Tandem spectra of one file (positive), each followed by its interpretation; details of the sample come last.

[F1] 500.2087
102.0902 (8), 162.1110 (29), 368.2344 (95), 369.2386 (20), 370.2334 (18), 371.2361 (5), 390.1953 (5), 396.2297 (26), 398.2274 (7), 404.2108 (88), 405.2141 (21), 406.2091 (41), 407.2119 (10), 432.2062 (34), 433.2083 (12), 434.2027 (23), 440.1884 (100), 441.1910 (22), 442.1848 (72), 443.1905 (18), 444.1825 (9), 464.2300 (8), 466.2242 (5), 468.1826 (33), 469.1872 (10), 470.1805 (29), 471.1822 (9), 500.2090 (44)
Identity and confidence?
[M+H]+ of C23H40Cl3NO4; probably Columbamide B, COCC(COC(C)=O)N(C)C(=O)CCC=CCCCCC(Cl)CCCCCC(Cl)Cl or a near isomer. Likely class: Fatty Acyls. Estimated probability 0.77. Elutes at 7.4 min.
Chance of each structure for C23H40Cl3NO4 [M+H]+: Columbamide B, COCC(COC(C)=O)N(C)C(=O)CCC=CCCCCC(Cl)CCCCCC(Cl)Cl: 37% | something else: 63%
Fragment ions: 500.2090 = precursor | 468.1826 = C22H37Cl3NO3+ (CH4O lost) | 464.2300 = C23H40Cl2NO4+ (HCl lost) | 444.1825 = C20H37Cl3NO3+ (C3H4O lost) | 440.1884 = C21H37Cl3NO2+ (C2H4O2 lost) | 432.2062 = C22H36Cl2NO3+ (CH5ClO lost) | 404.2108 = C21H36Cl2NO2+ (C2H5ClO2 lost) | 390.1953 = C20H34Cl2NO2+ (C3H7ClO2 lost) | 368.2344 = C21H35ClNO2+ (C2H6Cl2O2 lost) | 162.1110 = C7H16NO3+ | 102.0902 = C5H12NO+

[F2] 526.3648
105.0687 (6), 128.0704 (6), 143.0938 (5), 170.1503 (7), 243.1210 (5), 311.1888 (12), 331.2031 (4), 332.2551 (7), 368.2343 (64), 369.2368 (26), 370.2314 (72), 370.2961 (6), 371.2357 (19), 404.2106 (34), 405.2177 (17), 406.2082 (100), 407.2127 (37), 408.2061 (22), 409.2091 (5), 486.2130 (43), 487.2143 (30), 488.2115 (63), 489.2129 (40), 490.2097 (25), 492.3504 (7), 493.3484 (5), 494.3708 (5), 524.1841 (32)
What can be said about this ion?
Low-mass fragments fit 128.0704 C6H10NO2+, 105.0687 C8H9+. Elutes at 7.4 min.

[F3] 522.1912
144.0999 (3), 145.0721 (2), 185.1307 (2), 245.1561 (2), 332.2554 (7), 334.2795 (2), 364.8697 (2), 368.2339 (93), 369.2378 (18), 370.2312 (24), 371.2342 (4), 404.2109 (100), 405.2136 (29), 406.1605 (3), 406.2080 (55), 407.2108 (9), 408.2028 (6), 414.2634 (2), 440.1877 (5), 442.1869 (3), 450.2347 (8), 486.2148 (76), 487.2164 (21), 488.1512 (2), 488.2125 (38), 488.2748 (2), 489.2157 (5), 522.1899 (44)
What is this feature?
[M+Na]+ of C23H40Cl3NO4; probably Columbamide B, COCC(COC(C)=O)N(C)C(=O)CCC=CCCCCC(Cl)CCCCCC(Cl)Cl or a near isomer. Likely class: Fatty Acyls. Estimated probability 0.75. Elutes at 7.4 min.
Chance of each structure for C23H40Cl3NO4 [M+Na]+: Columbamide B, COCC(COC(C)=O)N(C)C(=O)CCC=CCCCCC(Cl)CCCCCC(Cl)Cl: 33% | something else: 67%
Fragment ions: 522.1899 = precursor | 486.2148 = C23H39Cl2NNaO4+ (HCl lost) | 440.1877 = C21H37Cl3NO2+ (C2H3NaO2 lost) | 408.2028 = C18H37Cl2NNaO3+ (C5H3ClO lost) | 404.2109 = C21H36Cl2NO2+ (C2H4ClNaO2 lost) | 368.2339 = C21H35ClNO2+ (C2H5Cl2NaO2 lost)

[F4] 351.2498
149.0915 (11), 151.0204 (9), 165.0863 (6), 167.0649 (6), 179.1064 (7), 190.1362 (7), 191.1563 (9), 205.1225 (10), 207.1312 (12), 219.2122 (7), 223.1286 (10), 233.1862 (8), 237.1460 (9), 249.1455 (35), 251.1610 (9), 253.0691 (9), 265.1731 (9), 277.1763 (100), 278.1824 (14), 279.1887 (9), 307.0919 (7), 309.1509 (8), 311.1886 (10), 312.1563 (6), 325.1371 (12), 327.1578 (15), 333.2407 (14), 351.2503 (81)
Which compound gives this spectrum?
Tentative composition C19H36NaO4+. Estimated probability 0.83. Elutes at 7.4 min.
Fragment ions: 351.2503 = precursor | 333.2407 = C19H34NaO3+ (H2O lost) | 277.1763 = C15H26NaO3+ (C4H10O lost) | 251.1610 = C13H24NaO3+ (C6H12O lost) | 249.1455 = C13H22NaO3+ (C6H14O lost) | 237.1460 = C12H22NaO3+ (C7H14O lost) | 233.1862 = C14H26NaO+ (C5H10O3 lost) | 223.1286 = C11H20NaO3+ (C8H16O lost) | 179.1064 = C11H15O2+ (C8H21NaO2 lost)

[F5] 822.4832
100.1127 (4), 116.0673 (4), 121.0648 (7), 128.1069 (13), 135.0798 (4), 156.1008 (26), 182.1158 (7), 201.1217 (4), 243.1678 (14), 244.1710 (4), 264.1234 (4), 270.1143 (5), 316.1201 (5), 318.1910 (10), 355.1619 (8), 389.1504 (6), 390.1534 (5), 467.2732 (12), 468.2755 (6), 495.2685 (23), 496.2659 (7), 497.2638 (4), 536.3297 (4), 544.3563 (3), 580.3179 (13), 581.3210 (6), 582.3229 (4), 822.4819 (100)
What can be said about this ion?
Low-mass fragments fit 128.1069 C7H14NO+, 121.0648 C8H9O+. Elutes at 7.4 min.

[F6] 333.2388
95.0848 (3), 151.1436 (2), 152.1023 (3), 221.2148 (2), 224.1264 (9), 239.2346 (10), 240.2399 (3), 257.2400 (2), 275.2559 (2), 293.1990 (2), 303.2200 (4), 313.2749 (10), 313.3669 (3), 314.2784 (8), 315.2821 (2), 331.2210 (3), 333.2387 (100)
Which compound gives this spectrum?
Tentative composition C19H34NaO3+. A better scan would help confirm this. Elutes at 7.5 min.

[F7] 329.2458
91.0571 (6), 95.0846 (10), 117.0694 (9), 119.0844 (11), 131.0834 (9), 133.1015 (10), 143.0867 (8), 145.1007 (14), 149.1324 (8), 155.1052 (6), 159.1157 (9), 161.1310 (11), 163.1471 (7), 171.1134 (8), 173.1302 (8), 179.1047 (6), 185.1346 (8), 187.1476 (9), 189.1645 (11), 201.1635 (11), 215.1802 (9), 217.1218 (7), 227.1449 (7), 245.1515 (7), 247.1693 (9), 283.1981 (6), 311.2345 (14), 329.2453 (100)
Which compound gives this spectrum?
Tentative composition C22H33O2+. Estimated probability 0.71. Elutes at 7.6 min.
Fragment ions: 329.2453 = precursor | 311.2345 = C22H31O+ (H2O lost) | 247.1693 = C16H23O2+ (C6H10 lost) | 245.1515 = C16H21O2+ (C6H12 lost) | 217.1218 = C14H17O2+ (C8H16 lost) | 201.1635 = C15H21+ (C7H12O2 lost) | 187.1476 = C14H19+ (C8H14O2 lost) | 163.1471 = C12H19+ (C10H14O2 lost) | 161.1310 = C12H17+ (C10H16O2 lost) | 159.1157 = C12H15+ (C10H18O2 lost) | 155.1052 = C9H15O2+ (C13H18 lost) | 149.1324 = C11H17+ (C11H16O2 lost) | 145.1007 = C11H13+ (C11H20O2 lost) | 133.1015 = C10H13+ (C12H20O2 lost) | 119.0844 = C9H11+ | 117.0694 = C9H9+ | 95.0846 = C7H11+

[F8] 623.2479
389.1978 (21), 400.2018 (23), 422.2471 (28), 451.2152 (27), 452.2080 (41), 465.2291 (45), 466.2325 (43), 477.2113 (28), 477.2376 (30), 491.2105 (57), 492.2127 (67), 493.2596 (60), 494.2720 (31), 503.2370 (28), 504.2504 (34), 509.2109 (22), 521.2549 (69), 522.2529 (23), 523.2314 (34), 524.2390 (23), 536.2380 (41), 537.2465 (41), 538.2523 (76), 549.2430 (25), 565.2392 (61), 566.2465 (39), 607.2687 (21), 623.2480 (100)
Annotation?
Mass differences fit C3H2O3 to 537.2465. Elutes at 7.6 min.

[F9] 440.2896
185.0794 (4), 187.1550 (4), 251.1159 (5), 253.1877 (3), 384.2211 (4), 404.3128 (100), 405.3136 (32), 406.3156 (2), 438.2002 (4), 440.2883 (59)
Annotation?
Likely formula C23H44ClNO3 ([M+Na]+, ion C23H44ClNNaO3+). Estimated probability 0.77. Elutes at 7.6 min.
Chance of each structure for C23H44ClNO3 [M+Na]+: Columbamide H, CCCCCCCCC(Cl)CCCCC=CCCC(=O)N(C)C(CO)COC: 26% | methyl 3-chloro-2-hydroxyiminodocosanoate, CCCCCCCCCCCCCCCCCCCC(Cl)C(=NO)C(=O)OC: 4% | something else: 70%
Fragment ions: 440.2883 = precursor | 404.3128 = C23H43NNaO3+ (HCl lost) | 251.1159 = C13H21ClNaO+ (C10H23NO2 lost)

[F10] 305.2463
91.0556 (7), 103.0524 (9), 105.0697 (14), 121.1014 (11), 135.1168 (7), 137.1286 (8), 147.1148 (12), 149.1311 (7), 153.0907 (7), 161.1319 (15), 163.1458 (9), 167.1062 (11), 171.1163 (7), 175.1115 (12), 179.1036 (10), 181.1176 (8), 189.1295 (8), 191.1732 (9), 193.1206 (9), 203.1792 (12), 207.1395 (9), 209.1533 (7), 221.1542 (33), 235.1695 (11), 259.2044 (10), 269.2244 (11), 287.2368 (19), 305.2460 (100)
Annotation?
Ion formula C20H33O2+; adduct and structure open. Elutes at 7.7 min.

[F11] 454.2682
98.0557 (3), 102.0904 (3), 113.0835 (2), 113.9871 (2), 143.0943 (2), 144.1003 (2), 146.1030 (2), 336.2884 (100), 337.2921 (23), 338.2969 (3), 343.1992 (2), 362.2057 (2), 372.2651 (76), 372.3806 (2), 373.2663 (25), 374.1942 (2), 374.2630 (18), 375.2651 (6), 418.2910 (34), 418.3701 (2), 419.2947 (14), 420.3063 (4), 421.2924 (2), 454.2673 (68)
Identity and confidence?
[M+Na]+ of C23H42ClNO4; a weak lead is Columbamide K, CCCCCCC(Cl)CCCCC=CCCC(=O)N(C)C(COC)COC(C)=O or something close to it. Likely class: Fatty Acyls. Estimated probability 0.62. Elutes at 7.7 min.
Chance of each structure for C23H42ClNO4 [M+Na]+: Columbamide K, CCCCCCC(Cl)CCCCC=CCCC(=O)N(C)C(COC)COC(C)=O: 62% | something else: 38%
Fragment ions: 454.2673 = precursor | 418.2910 = C23H41NNaO4+ (HCl lost) | 372.2651 = C21H39ClNO2+ (C2H3NaO2 lost) | 336.2884 = C21H38NO2+ (C2H4ClNaO2 lost)

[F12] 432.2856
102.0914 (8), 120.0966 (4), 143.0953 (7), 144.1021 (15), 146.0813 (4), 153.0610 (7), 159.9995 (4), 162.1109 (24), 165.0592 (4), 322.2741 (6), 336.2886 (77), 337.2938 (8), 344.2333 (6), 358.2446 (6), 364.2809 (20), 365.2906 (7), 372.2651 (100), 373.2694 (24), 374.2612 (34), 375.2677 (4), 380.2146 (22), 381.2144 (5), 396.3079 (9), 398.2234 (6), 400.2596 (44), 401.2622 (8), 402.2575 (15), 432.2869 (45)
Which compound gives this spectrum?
[M+H]+ of C23H42ClNO4; a weak lead is Columbamide K, CCCCCCC(Cl)CCCCC=CCCC(=O)N(C)C(COC)COC(C)=O or something close to it. This ion alone may not settle the call. Estimated probability 0.57. Elutes at 7.7 min.
Fragment ions: 432.2869 = precursor | 400.2596 = C22H39ClNO3+ (CH4O lost) | 396.3079 = C23H42NO4+ (HCl lost) | 372.2651 = C21H39ClNO2+ (C2H4O2 lost) | 344.2333 = C19H35ClNO2+ (C4H8O2 lost) | 336.2886 = C21H38NO2+ (C2H5ClO2 lost) | 322.2741 = C20H36NO2+ (C3H7ClO2 lost) | 146.0813 = C6H12NO3+ | 144.1021 = C7H14NO2+ | 102.0914 = C5H12NO+

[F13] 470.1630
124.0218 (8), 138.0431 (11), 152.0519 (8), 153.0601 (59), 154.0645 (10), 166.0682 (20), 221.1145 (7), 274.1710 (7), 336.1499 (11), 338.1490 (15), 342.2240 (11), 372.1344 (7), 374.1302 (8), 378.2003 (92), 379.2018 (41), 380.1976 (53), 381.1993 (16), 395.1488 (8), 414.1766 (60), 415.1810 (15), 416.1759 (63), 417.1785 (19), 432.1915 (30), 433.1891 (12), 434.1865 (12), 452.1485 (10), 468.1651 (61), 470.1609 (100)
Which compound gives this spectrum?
Mass differences fit HCl to 434.1865. Elutes at 7.8 min.

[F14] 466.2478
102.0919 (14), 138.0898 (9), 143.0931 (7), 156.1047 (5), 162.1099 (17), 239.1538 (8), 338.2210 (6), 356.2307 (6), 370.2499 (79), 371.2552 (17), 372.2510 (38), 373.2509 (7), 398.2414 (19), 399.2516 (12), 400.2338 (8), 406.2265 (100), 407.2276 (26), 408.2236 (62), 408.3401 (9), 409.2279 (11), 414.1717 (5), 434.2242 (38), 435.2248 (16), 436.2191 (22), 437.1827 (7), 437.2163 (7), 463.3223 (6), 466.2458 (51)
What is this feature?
Likely formula C23H41Cl2NO4 ([M+H]+, ion C23H42Cl2NO4+). Elutes at 7.9 min.

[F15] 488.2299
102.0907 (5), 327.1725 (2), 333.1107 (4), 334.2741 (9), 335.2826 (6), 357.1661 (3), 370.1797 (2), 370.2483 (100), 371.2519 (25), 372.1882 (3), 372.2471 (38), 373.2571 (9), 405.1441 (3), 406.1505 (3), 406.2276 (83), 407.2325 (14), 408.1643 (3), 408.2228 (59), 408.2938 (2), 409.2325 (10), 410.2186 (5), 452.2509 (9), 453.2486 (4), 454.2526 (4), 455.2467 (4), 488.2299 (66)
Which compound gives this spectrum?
[M+Na]+ of C23H41Cl2NO4; probably Columbamide A, COCC(COC(C)=O)N(C)C(=O)CCC=CCCCCC(Cl)CCCCCCCl or a near isomer. Likely class: Fatty Acyls. Estimated probability 0.75. Elutes at 7.9 min.
Chance of each structure for C23H41Cl2NO4 [M+Na]+: Columbamide A, COCC(COC(C)=O)N(C)C(=O)CCC=CCCCCC(Cl)CCCCCCCl: 37% | something else: 63%
Fragment ions: 488.2299 = precursor | 452.2509 = C23H40ClNNaO4+ (HCl lost) | 406.2276 = C21H38Cl2NO2+ (C2H3NaO2 lost) | 334.2741 = C21H36NO2+ (C2H5Cl2NaO2 lost) | 102.0907 = C5H12NO+

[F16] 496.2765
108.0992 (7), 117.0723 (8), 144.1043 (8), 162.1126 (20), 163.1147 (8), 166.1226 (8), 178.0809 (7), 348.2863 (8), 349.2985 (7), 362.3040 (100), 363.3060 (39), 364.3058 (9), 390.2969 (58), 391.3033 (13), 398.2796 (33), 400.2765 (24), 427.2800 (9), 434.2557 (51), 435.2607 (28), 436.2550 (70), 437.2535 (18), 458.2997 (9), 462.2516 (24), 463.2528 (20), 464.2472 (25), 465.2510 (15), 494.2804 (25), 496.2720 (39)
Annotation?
Tentative composition C25H46Cl2NO4+. The selected precursor is its M+2 isotope peak. Elutes at 7.9 min.

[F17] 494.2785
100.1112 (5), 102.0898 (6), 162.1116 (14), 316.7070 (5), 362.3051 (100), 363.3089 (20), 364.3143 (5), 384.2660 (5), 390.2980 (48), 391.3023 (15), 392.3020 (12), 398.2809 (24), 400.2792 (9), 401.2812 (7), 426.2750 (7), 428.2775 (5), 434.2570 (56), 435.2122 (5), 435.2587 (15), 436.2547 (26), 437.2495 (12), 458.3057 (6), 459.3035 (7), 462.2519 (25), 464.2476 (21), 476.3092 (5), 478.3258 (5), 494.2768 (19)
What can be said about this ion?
[M+H]+ of C25H45Cl2NO4; a weak lead is Columbamide F, COCC(COC(C)=O)N(C)C(=O)CCC=CCCCCC(Cl)CCCCCCCCCl or something close to it. Estimated probability 0.52. Elutes at 8.0 min.
Chance of each structure for C25H45Cl2NO4 [M+H]+: Columbamide F, COCC(COC(C)=O)N(C)C(=O)CCC=CCCCCC(Cl)CCCCCCCCCl: 39% | something else: 61%
Fragment ions: 494.2768 = precursor | 462.2519 = C24H42Cl2NO3+ (CH4O lost) | 434.2570 = C23H42Cl2NO2+ (C2H4O2 lost) | 426.2750 = C24H41ClNO3+ (CH5ClO lost) | 401.2812 = C23H42ClO3+ (C2H4ClNO lost) | 398.2809 = C23H41ClNO2+ (C2H5ClO2 lost) | 384.2660 = C22H39ClNO2+ (C3H7ClO2 lost) | 362.3051 = C23H40NO2+ (C2H6Cl2O2 lost) | 162.1116 = C7H16NO3+ | 100.1112 = C6H14N+

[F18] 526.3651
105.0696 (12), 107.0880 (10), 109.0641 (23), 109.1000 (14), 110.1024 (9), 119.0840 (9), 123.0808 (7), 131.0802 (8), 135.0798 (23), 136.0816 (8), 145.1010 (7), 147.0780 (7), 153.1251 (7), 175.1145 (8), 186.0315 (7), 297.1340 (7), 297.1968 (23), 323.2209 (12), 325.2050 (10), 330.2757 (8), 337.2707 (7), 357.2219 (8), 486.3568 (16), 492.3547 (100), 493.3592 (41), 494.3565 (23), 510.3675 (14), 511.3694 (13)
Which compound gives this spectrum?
Low-mass fragments fit 145.1010 C11H13+, 131.0802 C5H11N2O2+, 123.0808 C8H11O+, 109.1000 C8H13+, 105.0696 C8H9+. Elutes at 8.1 min.

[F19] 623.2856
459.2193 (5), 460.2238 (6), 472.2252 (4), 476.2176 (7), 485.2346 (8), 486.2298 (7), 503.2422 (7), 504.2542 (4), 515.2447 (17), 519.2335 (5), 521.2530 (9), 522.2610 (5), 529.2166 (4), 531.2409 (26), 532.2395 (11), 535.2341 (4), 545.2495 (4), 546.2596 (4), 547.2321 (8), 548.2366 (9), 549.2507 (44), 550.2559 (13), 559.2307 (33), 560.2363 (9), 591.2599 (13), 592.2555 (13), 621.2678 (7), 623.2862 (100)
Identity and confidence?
Tentative composition C36H39N4O6+. A better scan would help confirm this. Estimated probability 0.79. Elutes at 8.1 min.
Chance of each structure for C36H38N4O6 [M+H]+: COC(=O)CCC1=C(C)C2=NC1=CC1=NC(=CC3=NC(=Cc4[nH]c(c(=C(C)O)c4C)=C2)C(C(C)=O)=C3C)C(C)=C1CCC(=O)OC: 3% | COC(=O)CCC1=C(C)c2cc3nc(cc4[nH]c(cc5[nH]c(cc1n2)c(CCC(=O)OC)c5C)c(CC=O)c4C)C(CC=O)=C3C: 3% | COC(=O)CCc1c(C)c2cc3nc(cc4nc(cc5[nH]c(cc1[nH]2)c(CCC(=O)OC)c5C)C(CC=O)=C4C)C(CC=O)=C3C: 3% | COC(=O)CCC1=C(C)c2cc3[nH]c(cc4[nH]c(cc5nc(cc1n2)C(CCC(=O)OC)=C5C)c(C1CO1)c4C)c(C1CO1)c3C: 3% | something else: 88%
Fragment ions: 623.2862 = precursor | 591.2599 = C35H35N4O5+ (CH4O lost) | 559.2307 = C34H31N4O4+ (C2H8O2 lost) | 549.2507 = C33H33N4O4+ (C3H6O2 lost) | 547.2321 = C33H31N4O4+ (C3H8O2 lost) | 535.2341 = C32H31N4O4+ (C4H8O2 lost) | 531.2409 = C35H33NO4+• | 521.2530 = C32H33N4O3+ (C4H6O3 lost) | 519.2335 = C29H33N3O6+• | 515.2447 = C33H31N4O2+ (C3H8O4 lost) | 504.2542 = C34H34NO3+ (C2H5N3O3 lost) | 486.2298 = C33H30N2O2+• | 476.2176 = C27H30N3O5+ (C9H9NO lost) | 472.2252 = C33H30NO2+ (C3H9N3O4 lost) | 459.2193 = C32H29NO2+•

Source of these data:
Species: Alcyonacea (coral)
Acquired on: maXis 4G
Preparation in this study: Extracts analysed on a maXis 4G Q-TOF mass spectrometer.
Method: maXis 4G, LC-MS/MS
Material: coral extract
Study: SIO coral
